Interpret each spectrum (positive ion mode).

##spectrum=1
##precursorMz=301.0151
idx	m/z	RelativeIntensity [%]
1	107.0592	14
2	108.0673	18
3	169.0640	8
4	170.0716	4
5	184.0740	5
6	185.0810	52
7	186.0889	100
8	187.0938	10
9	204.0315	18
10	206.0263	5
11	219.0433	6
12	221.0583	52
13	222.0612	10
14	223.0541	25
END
Losses from the precursor: SO3 to 221.0583. Ranked ion formulas (unconfirmed): C10H10ClN4O3S+ (72% of fragment height). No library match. Retention 40 s.

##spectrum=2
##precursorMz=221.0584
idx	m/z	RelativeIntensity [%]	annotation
1	103.0525	11
2	107.0595	28	C6H7N2+
3	108.0667	57
4	109.0697	15
5	120.0799	26	C8H10N+
6	146.0689	8
7	159.0773	8
8	166.0883	8
9	169.0625	11
10	170.0712	7	C10H8N3+
11	185.0815	87	C10H9N4+
12	186.0888	100
13	187.0917	20
14	221.0570	30	precursor
END
Ion formula C10H10ClN4+; adduct and structure open. A better scan would help confirm this. Estimated probability 0.96. Retention 42 s.

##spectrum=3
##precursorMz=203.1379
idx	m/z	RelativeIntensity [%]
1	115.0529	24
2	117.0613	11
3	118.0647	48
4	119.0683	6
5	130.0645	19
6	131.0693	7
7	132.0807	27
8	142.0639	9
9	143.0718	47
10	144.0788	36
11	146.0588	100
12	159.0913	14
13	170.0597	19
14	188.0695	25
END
Ion formula C9H19N2O3+; adduct and structure open. Some main peaks are unassigned, so the spectrum may be mixed. Retention 42 s.

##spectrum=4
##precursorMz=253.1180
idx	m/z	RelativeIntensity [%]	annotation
1	103.0549	21	C8H7+
2	104.0631	10
3	115.9593	15
4	117.9607	17
5	120.0798	100	C8H10N+
6	121.0848	14
7	131.0479	11	C9H7O+
8	133.0888	13
9	144.0808	15	C10H10N+
10	159.0947	10
11	166.0850	33	C9H12NO2+
12	168.9558	10
13	195.9589	10
14	246.9283	10
END
Likely formula C12H16N2O4 ([M+H]+, ion C12H17N2O4+). Class: Carboxylic acids and derivatives. Estimated probability 0.78. Retention 45 s.

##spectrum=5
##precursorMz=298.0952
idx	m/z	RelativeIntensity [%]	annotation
1	107.0593	10	C6H7N2+
2	108.0670	16
3	119.0345	5	C5H3N4+
4	136.0611	100	C5H6N5+
5	137.0621	7
6	159.0783	7
7	168.0553	4
8	169.0613	5	C7H9N2O3+
9	184.0743	4
10	185.0811	39	C10H9N4+
11	186.0892	52
12	204.0317	10	C8H6N5S+
13	219.0417	8
14	221.0581	36
END
Best ion formula, uncertain: C11H16N5O3S+. A better scan would help confirm this. Estimated probability 0.67. Retention 46 s.

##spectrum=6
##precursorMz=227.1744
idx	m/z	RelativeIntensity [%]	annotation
1	60.9298	9
2	95.0122	10	C5H3O2+
3	95.9660	8
4	96.0868	19
5	107.0879	10
6	114.0904	100	C6H12NO+
7	115.0918	11
8	118.9472	8
9	127.0342	8
10	158.1584	8
11	163.9373	8
12	166.9542	8
13	224.9955	8
14	227.1752	13	precursor
END
Best ion formula, uncertain: C12H23N2O2+. Estimated probability 0.56. Retention 54 s.

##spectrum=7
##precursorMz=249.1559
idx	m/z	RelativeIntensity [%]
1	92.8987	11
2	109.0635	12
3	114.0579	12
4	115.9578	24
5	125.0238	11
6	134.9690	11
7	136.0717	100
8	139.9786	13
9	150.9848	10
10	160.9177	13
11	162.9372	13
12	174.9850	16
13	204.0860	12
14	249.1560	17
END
Best ion formula, uncertain: C12H22N2NaO2+. A better scan would help confirm this. Retention 64 s.

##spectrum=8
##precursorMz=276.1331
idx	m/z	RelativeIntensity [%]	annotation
1	97.9939	10
2	118.0632	28
3	120.0771	11	C3H10N3O2+
4	143.0725	12
5	144.0757	12	C5H10N3O2+
6	146.0594	72	C9H8NO+
7	149.0233	15	C8H5O3+
8	158.0961	9	C11H12N+
9	159.0922	18	C10H11N2+
10	170.0638	14
11	176.9280	11
12	188.0693	100	C11H10NO2+
13	207.0521	11
14	211.9840	9
END
Best ion formula, uncertain: C14H18N3O3+. Estimated probability 0.59. Retention 108 s.
Structure candidates for C14H17N3O3 [M+H]+, most likely first: Alanyl-tryptophan, CC(N)C(=O)NC(Cc1c[nH]c2ccccc12)C(=O)O (0.30) | not listed (0.70)

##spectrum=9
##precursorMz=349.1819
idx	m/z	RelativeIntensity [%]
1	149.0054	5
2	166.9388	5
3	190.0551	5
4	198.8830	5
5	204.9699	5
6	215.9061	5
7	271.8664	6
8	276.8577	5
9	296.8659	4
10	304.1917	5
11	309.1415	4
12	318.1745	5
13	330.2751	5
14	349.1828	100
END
Best ion formula, uncertain: C14H30NaO8+. Another ion of the same compound would help confirm this. Retention 117 s.

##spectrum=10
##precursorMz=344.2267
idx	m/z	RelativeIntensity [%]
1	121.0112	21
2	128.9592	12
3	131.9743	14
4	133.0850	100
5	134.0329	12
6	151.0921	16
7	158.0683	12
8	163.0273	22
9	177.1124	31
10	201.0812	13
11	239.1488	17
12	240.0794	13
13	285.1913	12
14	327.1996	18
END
Best ion formula, uncertain: C14H34NO8+. A better scan would help confirm this. Retention 132 s.

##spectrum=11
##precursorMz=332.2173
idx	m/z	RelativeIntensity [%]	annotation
1	110.0975	13
2	115.0855	9	C5H11N2O+
3	120.0793	16	C8H10N+
4	125.0703	10	C6H9N2O+
5	128.1057	22	C7H14NO+
6	129.1025	23	C6H13N2O+
7	167.0929	10
8	173.1272	100	C8H17N2O2+
9	197.1684	9
10	201.1255	16
11	212.8661	9
12	244.0505	9
13	244.8803	10
14	258.8379	11
END
Best ion formula, uncertain: C15H30N3O5+. Estimated probability 0.55. Retention 146 s.
Structure candidates for C15H29N3O5 [M+H]+, most likely first: Thr-Val-Leu, CC(C)CC(NC(=O)C(NC(=O)C(N)C(C)O)C(C)C)C(=O)O (0.16) | Ser-Leu-Leu, CC(C)CC(NC(=O)C(CC(C)C)NC(=O)C(N)CO)C(=O)O (0.07) | Ser-Ile-Ile, CCC(C)C(NC(=O)C(NC(=O)C(N)CO)C(C)CC)C(=O)O (0.04) | Ser-Ile-Leu, CCC(C)C(NC(=O)C(N)CO)C(=O)NC(CC(C)C)C(=O)O (0.04) | Thr-Val-Ile, CCC(C)C(NC(=O)C(NC(=O)C(N)C(C)O)C(C)C)C(=O)O (0.03) | not listed (0.66)

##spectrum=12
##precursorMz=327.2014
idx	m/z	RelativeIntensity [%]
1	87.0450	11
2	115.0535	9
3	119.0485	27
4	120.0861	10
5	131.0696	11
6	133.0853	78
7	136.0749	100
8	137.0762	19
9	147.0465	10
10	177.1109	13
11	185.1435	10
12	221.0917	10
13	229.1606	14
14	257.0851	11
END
Best ion formula, uncertain: C14H31O8+. A better scan would help confirm this. Some main peaks are unassigned, so the spectrum may be mixed. Retention 155 s.

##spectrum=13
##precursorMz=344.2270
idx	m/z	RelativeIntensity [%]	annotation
1	89.0563	9
2	110.0669	9
3	127.0454	8
4	129.1034	26
5	133.0852	100	C6H13O3+
6	142.0614	10
7	159.0930	8
8	177.1119	53	C8H17O4+
9	182.1079	7
10	183.1071	8
11	195.1219	19	C8H19O5+
12	209.1100	9
13	231.1675	8
14	327.2016	26	C14H31O8+
END
Tentatively heptaethylene glycol, OCCOCCOCCOCCOCCOCCOCCO (C14H30O8, [M+NH4]+). Estimated probability 0.58. Retention 156 s.
Structure candidates for C14H30O8 [M+NH4]+, most likely first: heptaethylene glycol, OCCOCCOCCOCCOCCOCCOCCO (0.58) | not listed (0.42)

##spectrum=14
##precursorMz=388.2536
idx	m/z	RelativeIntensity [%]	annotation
1	110.0705	7
2	112.0858	10
3	133.0854	100	C6H13O3+ (piece *CCOCCOCCO)
4	134.0891	5
5	170.0635	5
6	177.1122	54	C8H17O4+ (piece *CCOCCOCCOCCO)
7	178.1156	7
8	195.1194	7
9	198.0374	5
10	205.0938	7
11	239.1444	7
12	283.1766	9
13	371.2254	18	C16H35O9+
14	372.2306	6
END
Likely Octaethylene glycol, OCCOCCOCCOCCOCCOCCOCCOCCO (C16H34O9, [M+NH4]+). Estimated probability 0.85. Retention 170 s.
Structure candidates for C16H34O9 [M+NH4]+, most likely first: Octaethylene glycol, OCCOCCOCCOCCOCCOCCOCCOCCO (0.85) | not listed (0.15)

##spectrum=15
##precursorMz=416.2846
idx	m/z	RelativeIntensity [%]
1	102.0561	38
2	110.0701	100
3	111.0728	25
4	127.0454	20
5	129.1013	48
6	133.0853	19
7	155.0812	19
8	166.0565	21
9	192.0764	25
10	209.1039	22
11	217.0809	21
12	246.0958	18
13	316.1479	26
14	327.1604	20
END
Formula: undetermined. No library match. Retention 174 s.

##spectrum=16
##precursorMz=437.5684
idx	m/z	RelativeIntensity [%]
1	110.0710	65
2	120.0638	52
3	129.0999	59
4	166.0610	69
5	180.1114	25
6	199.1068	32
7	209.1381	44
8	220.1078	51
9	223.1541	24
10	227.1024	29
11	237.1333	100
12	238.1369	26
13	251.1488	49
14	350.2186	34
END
Low-mass fragments fit 120.0638 C4H10NO3+. Formula: undetermined. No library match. Retention 177 s.

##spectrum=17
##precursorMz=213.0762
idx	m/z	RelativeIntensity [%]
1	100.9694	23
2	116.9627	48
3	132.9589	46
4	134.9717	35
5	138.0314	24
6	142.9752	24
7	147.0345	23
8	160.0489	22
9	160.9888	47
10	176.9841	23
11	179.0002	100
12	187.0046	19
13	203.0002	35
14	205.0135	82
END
Reads as calcium adduct ion (CaC7H18O3Na+). A better scan would help confirm this. Estimated probability 0.76. Retention 181 s.

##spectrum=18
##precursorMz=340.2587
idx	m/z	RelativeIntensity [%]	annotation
1	96.0812	23	C6H10N+
2	110.0693	17
3	113.1072	16	C6H13N2+
4	114.0907	75	C6H12NO+
5	120.0829	15
6	129.0988	21
7	136.0771	23
8	209.1633	100	C12H21N2O+
9	226.1901	23	C12H24N3O+
10	227.1751	32	C12H23N2O2+
11	228.1435	15
12	322.2473	65	C18H32N3O2+
13	323.2506	19
14	340.2570	60	precursor
END
Best ion formula, uncertain: C18H34N3O3+. Estimated probability 0.80. Retention 186 s.

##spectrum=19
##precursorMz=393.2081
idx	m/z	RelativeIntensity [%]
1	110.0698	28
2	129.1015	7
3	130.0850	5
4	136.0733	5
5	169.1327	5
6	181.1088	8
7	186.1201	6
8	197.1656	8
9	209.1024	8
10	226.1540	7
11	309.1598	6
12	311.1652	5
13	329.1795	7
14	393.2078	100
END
Formula: undetermined. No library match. Retention 187 s.

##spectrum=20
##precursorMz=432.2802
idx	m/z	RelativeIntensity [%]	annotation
1	110.0708	7
2	129.1030	4
3	131.0689	6	C6H11O3+
4	133.0852	100	C6H13O3+ (piece *CCOCCOCCO)
5	134.0897	5
6	175.0930	8
7	177.1112	52	C8H17O4+ (piece *CCOCCOCCOCCO)
8	178.1150	4
9	221.1398	10
10	239.1465	4	C10H23O6+ (piece *OCCOCCOCCOCCOCCO)
11	244.1100	4
12	265.1598	6
13	327.1987	9	C14H31O8+ (piece *OCCOCCOCCOCCOCCOCCOCCO)
14	415.2545	28	C18H39O10+
END
Likely Nonaethylene glycol, OCCOCCOCCOCCOCCOCCOCCOCCOCCO (C18H38O10, [M+NH4]+). Class: Organooxygen compounds. Estimated probability 0.76. Retention 191 s.
Structure candidates for C18H38O10 [M+NH4]+, most likely first: Nonaethylene glycol, OCCOCCOCCOCCOCCOCCOCCOCCOCCO (0.76) | not listed (0.24)

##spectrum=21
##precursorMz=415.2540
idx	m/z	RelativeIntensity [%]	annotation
1	110.0706	17
2	115.0861	11
3	120.0799	7
4	129.0985	11
5	133.0855	100	C6H13O3+ (piece *CCOCCOCCO)
6	134.0865	7
7	136.0712	11
8	157.0131	7	C6H5O5+
9	169.1316	9
10	175.0956	9	C8H15O4+
11	177.1117	44	C8H17O4+ (piece *CCOCCOCCOCCO)
12	226.1092	6
13	242.1261	7
14	321.1991	6
END
Likely Nonaethylene glycol, OCCOCCOCCOCCOCCOCCOCCOCCOCCO (C18H38O10, [M+H]+). Estimated probability 0.81. Retention 192 s.
Structure candidates for C18H38O10 [M+H]+, most likely first: Nonaethylene glycol, OCCOCCOCCOCCOCCOCCOCCOCCOCCO (0.81) | not listed (0.19)

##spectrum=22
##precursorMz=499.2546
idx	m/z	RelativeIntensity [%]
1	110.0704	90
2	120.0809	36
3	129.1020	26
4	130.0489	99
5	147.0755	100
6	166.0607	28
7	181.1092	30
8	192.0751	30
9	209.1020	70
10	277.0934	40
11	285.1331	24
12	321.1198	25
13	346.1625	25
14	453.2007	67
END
Low-mass fragments fit 147.0755 C5H11N2O3+, 120.0809 C8H10N+. Often a marker: 120.0809 (phenylalanine immonium); isomers are possible. Formula: undetermined. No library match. Retention 194 s.

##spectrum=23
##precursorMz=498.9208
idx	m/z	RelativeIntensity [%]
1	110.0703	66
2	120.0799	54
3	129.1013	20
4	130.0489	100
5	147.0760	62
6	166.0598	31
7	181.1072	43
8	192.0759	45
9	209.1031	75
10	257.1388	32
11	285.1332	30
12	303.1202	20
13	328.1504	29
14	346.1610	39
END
Formula: undetermined. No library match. Retention 195 s.

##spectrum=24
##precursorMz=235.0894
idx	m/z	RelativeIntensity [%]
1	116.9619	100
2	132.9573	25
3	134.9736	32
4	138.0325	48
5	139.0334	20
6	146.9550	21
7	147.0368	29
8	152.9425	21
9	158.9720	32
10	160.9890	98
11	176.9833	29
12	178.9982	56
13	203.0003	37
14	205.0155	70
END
Reads as iron adduct ion (FeC11H19N2+). A better scan would help confirm this. Estimated probability 0.81. Retention 198 s.

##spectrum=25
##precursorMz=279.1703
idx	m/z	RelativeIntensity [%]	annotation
1	93.0731	4
2	103.0541	18	C8H7+
3	104.0596	7
4	120.0804	100	C8H10N+
5	121.0840	9
6	122.0883	4
7	130.8328	4
8	149.0233	17	C8H5O3+
9	151.1142	4
10	164.9314	4
11	186.9032	4
12	191.0840	9
13	193.0977	5	C10H13N2O2+
14	201.0441	5
END
Likely formula C15H22N2O3 ([M+H]+, ion C15H23N2O3+). Class: Carboxylic acids and derivatives. Estimated probability 0.87. Retention 200 s.

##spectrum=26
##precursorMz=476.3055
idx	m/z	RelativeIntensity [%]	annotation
1	110.0706	6
2	120.0817	7
3	129.0997	9
4	131.0695	10	C6H11O3+
5	133.0853	100	C6H13O3+ (piece *CCOCCOCCO)
6	134.0896	10
7	175.0960	9	C8H15O4+
8	177.1115	65	C8H17O4+ (piece *CCOCCOCCOCCO)
9	181.1101	9
10	209.1014	7	C8H17O6+
11	221.1368	25	C10H21O5+ (piece *CCOCCOCCOCCOCCO)
12	371.2259	9	C16H35O9+ (piece *OCCOCCOCCOCCOCCOCCOCCOCCO)
13	459.2766	25	C20H43O11+
14	460.2888	14
END
Likely decaethylene glycol, OCCOCCOCCOCCOCCOCCOCCOCCOCCOCCO (C20H42O11, [M+NH4]+). Class: Organooxygen compounds. Estimated probability 0.71. Retention 204 s.
Structure candidates for C20H42O11 [M+NH4]+, most likely first: decaethylene glycol, OCCOCCOCCOCCOCCOCCOCCOCCOCCOCCO (0.71) | not listed (0.29)

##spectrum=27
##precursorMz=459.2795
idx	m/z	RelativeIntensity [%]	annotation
1	110.0696	8
2	129.1001	14
3	131.0773	6
4	133.0853	100	C6H13O3+ (piece *CCOCCOCCO)
5	134.0872	9
6	147.1093	7
7	173.0713	6
8	177.1107	36	C8H17O4+ (piece *CCOCCOCCOCCO)
9	187.1026	6
10	221.1389	6	C10H21O5+ (piece *CCOCCOCCOCCOCCO)
11	225.1800	6
12	246.8659	7
13	258.1446	7
14	282.1016	6
END
Likely decaethylene glycol, OCCOCCOCCOCCOCCOCCOCCOCCOCCOCCO (C20H42O11, [M+H]+). Class: Organooxygen compounds. Estimated probability 0.82. Retention 204 s.
Structure candidates for C20H42O11 [M+H]+, most likely first: decaethylene glycol, OCCOCCOCCOCCOCCOCCOCCOCCOCCOCCO (0.82) | not listed (0.18)

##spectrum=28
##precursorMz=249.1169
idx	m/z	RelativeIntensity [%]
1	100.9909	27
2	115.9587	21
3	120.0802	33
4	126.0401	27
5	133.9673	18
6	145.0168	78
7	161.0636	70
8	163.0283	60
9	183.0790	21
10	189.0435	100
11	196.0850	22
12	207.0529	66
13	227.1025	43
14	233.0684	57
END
Low-mass fragments fit 120.0802 C8H10N+. Often a marker: 120.0802 (phenylalanine immonium); isomers are possible. Formula: undetermined. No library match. Retention 208 s.

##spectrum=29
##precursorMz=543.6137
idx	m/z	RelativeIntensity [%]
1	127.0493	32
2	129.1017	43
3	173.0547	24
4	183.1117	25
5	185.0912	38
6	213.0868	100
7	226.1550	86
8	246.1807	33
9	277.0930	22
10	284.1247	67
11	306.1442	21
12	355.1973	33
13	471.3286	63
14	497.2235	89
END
Formula: undetermined. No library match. Retention 209 s.

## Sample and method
Organism: Homo sapiens
MS platform: maXis
Material: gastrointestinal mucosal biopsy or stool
Method: aqueous extract, maXis
Project: Human dataset
